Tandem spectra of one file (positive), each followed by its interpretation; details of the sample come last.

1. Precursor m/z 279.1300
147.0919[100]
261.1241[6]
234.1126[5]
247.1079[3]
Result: Candidate ion formulas, none certain: C9H19N4O6+ (score 0.70, explains 54%). Top candidate: [M+H]+ of C9H18N4O6. Observed at 3.2 min.

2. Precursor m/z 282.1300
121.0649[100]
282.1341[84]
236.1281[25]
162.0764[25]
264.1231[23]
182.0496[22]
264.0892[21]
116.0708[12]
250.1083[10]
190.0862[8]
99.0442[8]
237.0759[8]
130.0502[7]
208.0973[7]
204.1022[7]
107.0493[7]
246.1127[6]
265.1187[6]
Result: Candidate ion formulas, none certain: C9H20N3O7+ (score 0.60, explains 44%). Top candidate: [M+H]+ of C9H19N3O7. Assuming C9H20N3O7+: fragment formulas: 162.0764 C6H12NO4+, 130.0502 C5H8NO3+, 121.0649 C8H9O+, 116.0708 C5H10NO2+, 107.0493 C7H7O+, 99.0442 C5H7O2+. Observed at 3.4 min.

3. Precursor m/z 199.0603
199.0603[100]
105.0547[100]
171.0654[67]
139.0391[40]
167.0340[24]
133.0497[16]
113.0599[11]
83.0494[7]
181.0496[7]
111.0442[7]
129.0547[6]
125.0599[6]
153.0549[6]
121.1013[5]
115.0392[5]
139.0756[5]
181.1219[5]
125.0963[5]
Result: The ion is C9H11O5+. Observed at 3.4 min.
Fragment ions: m/z 199.0603 precursor | m/z 181.0496 C9H9O4+ | m/z 171.0654 C8H11O4+ | m/z 167.0340 C8H7O4+ | m/z 153.0549 C8H9O3+ | m/z 139.0391 C7H7O3+ | m/z 133.0497 C5H9O4+ | m/z 129.0547 C6H9O3+ | m/z 125.0599 C7H9O2+ | m/z 115.0392 C5H7O3+ | m/z 113.0599 C6H9O2+ | m/z 111.0442 C6H7O2+ | m/z 83.0494 C5H7O+

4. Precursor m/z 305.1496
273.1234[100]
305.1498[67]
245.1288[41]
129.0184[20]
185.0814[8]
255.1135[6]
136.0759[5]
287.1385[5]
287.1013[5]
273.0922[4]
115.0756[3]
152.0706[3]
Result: Best ion formula, uncertain: C16H21N2O4+. A better scan would help confirm this. Observed at 3.3 min.
Fragment ions: m/z 305.1498 precursor | m/z 287.1385 C16H19N2O3+ | m/z 273.1234 C15H17N2O3+ | m/z 255.1135 C15H15N2O2+ | m/z 245.1288 C14H17N2O2+ | m/z 185.0814 C9H13O4+ | m/z 136.0759 C8H10NO+ | m/z 129.0184 C5H5O4+

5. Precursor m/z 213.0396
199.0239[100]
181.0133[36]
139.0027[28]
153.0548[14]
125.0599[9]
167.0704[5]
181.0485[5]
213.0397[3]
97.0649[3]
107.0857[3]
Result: Likely formula C9H8O6 ([M+H]+, ion C9H9O6+). Observed at 3.2 min.
Candidates for C9H8O6 [M+H]+, with the chance of each: dimethyl 4-oxopyran-3,5-dicarboxylate, COC(=O)c1cocc(C(=O)OC)c1=O 0.24 | dimethyl 6-oxopyran-3,4-dicarboxylate, COC(=O)c1coc(=O)cc1C(=O)OC 0.05 | none of these 0.71
Fragment ions: m/z 213.0397 precursor | m/z 199.0239 C8H7O6+ | m/z 181.0133 C8H5O5+ | m/z 125.0599 C7H9O2+

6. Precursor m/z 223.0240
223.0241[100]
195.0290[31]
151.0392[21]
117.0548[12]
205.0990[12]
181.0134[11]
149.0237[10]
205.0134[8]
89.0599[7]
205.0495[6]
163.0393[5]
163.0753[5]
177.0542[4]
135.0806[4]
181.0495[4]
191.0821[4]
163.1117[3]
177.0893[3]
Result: Likely formula C10H6O6 ([M+H]+, ion C10H7O6+). Observed at 3.4 min.
Fragment ions: m/z 223.0241 precursor | m/z 195.0290 C9H7O5+ | m/z 181.0134 C8H5O5+ | m/z 151.0392 C8H7O3+ | m/z 149.0237 C8H5O3+

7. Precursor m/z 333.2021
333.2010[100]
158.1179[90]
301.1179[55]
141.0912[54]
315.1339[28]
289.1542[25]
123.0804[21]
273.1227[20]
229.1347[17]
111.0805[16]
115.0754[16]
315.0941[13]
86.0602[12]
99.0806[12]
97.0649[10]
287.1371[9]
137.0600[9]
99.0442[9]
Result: Fragments with one fitting formula: 158.1179 C8H16NO2+, 141.0912 C8H13O2+, 137.0600 C8H9O2+, 123.0804 C8H11O+, 115.0754 C6H11O2+, 111.0805 C7H11O+, 99.0806 C6H11O+, 99.0442 C5H7O2+, 97.0649 C6H9O+, 86.0602 C4H8NO+. Observed at 3.3 min.

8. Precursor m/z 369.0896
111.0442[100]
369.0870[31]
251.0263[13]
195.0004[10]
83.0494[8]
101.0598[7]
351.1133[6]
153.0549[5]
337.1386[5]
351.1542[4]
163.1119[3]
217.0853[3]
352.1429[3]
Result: Fragments with one fitting formula: 111.0442 C6H7O2+, 101.0598 C5H9O2+, 83.0494 C5H7O+. Candidate ion formulas, none certain: C20H18O5P+ (score 0.47, explains 59%). Observed at 3.2 min.

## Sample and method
Source given for the study: environmental samples
Instrument: Q Exactive
Preparation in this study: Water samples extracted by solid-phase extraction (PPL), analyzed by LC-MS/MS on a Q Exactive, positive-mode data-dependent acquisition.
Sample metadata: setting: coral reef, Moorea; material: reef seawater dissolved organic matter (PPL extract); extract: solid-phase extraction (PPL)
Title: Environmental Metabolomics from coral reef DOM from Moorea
